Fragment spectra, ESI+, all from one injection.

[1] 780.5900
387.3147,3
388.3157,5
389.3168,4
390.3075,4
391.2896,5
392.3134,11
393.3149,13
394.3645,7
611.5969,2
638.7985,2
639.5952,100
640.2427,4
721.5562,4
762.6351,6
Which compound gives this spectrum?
Tentative composition C45H83NO7P+. Eluted at 58.1 min.

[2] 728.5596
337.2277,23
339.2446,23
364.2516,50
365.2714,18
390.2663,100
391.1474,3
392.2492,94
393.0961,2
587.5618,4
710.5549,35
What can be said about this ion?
Tentative composition C41H79NO7P+. Eluted at 58.3 min.
Peaks: 390.2663: C23H36NO4+ | 365.2714: C25H35NO+•

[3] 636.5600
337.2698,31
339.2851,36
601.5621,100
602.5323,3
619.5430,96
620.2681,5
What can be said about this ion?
Reads as inorganic or metal-containing ion. A better scan would help confirm this. Eluted at 58.3 min.

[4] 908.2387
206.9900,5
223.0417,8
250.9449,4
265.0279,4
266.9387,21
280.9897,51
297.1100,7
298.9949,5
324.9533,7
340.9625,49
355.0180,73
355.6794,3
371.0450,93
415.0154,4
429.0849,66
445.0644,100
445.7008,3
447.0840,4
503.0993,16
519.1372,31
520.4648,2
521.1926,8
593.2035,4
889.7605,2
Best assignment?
Reads as siloxane background ion. A better scan would help confirm this. Eluted at 58.3 min.

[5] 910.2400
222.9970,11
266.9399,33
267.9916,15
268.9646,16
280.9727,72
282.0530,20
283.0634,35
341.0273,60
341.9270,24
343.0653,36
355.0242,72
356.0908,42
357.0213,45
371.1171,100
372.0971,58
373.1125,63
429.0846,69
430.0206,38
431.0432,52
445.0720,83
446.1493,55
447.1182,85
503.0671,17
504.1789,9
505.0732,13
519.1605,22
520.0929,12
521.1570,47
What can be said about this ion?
Reads as siloxane background ion. A better scan would help confirm this. Eluted at 58.3 min.

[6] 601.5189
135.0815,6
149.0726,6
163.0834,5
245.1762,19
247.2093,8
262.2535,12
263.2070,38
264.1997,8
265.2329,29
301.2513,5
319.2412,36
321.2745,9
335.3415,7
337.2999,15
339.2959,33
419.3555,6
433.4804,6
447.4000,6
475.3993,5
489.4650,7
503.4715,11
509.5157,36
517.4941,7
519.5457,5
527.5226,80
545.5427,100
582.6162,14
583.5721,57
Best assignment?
Tentative composition C39H69O4+. A better scan would help confirm this. Much of the strong signal is not assigned to this ion. Eluted at 58.3 min.

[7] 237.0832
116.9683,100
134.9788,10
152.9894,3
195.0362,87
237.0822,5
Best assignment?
Likely calcium adduct ion: CaC8H21O3S+. Eluted at 58.4 min.

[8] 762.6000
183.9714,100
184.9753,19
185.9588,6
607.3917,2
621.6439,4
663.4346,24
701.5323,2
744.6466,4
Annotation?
Tentative composition C42H85NO8P+. Much of the strong signal is not assigned to this ion. Eluted at 58.4 min.

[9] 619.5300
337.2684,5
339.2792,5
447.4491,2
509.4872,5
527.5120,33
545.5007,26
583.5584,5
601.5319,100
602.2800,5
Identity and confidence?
Ion formula C39H71O5+; adduct and structure open. A better scan would help confirm this. Much of the strong signal is not assigned to this ion. Eluted at 58.4 min.

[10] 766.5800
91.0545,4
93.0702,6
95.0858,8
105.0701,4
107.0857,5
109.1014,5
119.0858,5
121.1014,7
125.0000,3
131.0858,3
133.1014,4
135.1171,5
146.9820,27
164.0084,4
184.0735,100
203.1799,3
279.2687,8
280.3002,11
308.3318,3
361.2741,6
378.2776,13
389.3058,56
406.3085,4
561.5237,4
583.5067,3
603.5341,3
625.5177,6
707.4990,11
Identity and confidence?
Low-mass fragments fit 135.1171 C10H15+, 121.1014 C9H13+, 119.0858 C9H11+, 109.1014 C8H13+, 107.0857 C8H11+, 95.0858 C7H11+, 93.0702 C7H9+. Eluted at 58.5 min.

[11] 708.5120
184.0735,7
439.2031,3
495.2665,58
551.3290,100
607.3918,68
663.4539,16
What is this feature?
Candidate ion formulas, none certain: C44H71NO4P+, score 0.12. Losses from the precursor: C2H7N to 663.4539. Eluted at 58.5 min.

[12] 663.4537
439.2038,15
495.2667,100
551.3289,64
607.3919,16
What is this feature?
[M+H]+ of C42H63O4P, probably Tris(2,4-di-tert-butylphenyl)phosphate, CC(C)(C)c1ccc(OP(=O)(Oc2ccc(C(C)(C)C)cc2C(C)(C)C)Oc2ccc(C(C)(C)C)cc2C(C)(C)C)c(C(C)(C)C)c1. Class: Organic phosphoric acids and derivatives. Eluted at 58.5 min.
Possible structures for C42H63O4P [M+H]+ (probability): Tris(2,4-di-tert-butylphenyl)phosphate, CC(C)(C)c1ccc(OP(=O)(Oc2ccc(C(C)(C)C)cc2C(C)(C)C)Oc2ccc(C(C)(C)C)cc2C(C)(C)C)c(C(C)(C)C)c1: 0.80 | tris(3,5-ditert-butylphenyl) phosphate, CC(C)(C)c1cc(OP(=O)(Oc2cc(C(C)(C)C)cc(C(C)(C)C)c2)Oc2cc(C(C)(C)C)cc(C(C)(C)C)c2)cc(C(C)(C)C)c1: 0.04 | not listed: 0.16
Peaks: 607.3919: C38H56O4P+ | 551.3289: C34H48O4P+ | 495.2667: C30H40O4P+ | 439.2038: C26H32O4P+

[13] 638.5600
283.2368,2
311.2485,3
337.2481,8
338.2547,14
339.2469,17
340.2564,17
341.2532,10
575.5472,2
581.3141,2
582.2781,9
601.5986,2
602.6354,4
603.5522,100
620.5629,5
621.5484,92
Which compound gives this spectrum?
Reads as inorganic or metal-containing ion. A better scan would help confirm this. Eluted at 58.5 min.

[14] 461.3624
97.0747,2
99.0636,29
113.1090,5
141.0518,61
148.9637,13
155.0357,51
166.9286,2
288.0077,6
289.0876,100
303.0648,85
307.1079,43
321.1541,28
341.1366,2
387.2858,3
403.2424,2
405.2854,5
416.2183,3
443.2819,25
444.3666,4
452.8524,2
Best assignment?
Tentative composition C29H49O4+. A better scan would help confirm this. Much of the strong signal is not assigned to this ion. Eluted at 58.6 min.

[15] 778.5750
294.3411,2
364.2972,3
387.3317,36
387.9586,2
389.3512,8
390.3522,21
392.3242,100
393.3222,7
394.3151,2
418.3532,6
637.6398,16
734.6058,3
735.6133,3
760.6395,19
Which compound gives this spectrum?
Tentative composition C45H81NO7P+. Much of the strong signal is not assigned to this ion. Eluted at 58.8 min.

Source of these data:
Organism or sample type: Mus musculus
Acquired on: LTQ Orbitrap Velos
Sample: material: lung; time: 1 days; method: lipidomics LC-MS/MS positive mode, LTQ Orbitrap Velos
Data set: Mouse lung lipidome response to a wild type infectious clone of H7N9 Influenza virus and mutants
Keywords: omics, lipidomics, H7N9
